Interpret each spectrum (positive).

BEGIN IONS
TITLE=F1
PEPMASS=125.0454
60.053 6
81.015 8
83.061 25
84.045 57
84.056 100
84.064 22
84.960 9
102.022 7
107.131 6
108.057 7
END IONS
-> Not annotated. It comes off at 401 s.

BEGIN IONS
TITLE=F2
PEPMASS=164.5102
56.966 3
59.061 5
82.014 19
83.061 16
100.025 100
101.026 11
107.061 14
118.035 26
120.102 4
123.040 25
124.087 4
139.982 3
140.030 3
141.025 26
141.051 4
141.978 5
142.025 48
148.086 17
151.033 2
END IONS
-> Not annotated. It comes off at 309 s.

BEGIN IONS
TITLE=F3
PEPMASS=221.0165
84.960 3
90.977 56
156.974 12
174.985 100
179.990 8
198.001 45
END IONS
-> Reads as inorganic or metal-containing ion. Confidence 0.80. It comes off at 244 s.

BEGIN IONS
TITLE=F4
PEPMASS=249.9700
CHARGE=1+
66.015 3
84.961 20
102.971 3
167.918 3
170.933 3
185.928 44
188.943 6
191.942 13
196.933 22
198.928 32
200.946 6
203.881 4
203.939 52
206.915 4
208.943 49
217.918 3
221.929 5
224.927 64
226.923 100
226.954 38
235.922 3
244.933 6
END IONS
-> Reads as inorganic or metal-containing ion. Confidence 0.80. It comes off at 17 s.

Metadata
MS platform: Q Exactive Plus
Run type: pooled QC
Method: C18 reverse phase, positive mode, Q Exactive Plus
Study: Universtiy of Oklahoma USA soils 2019
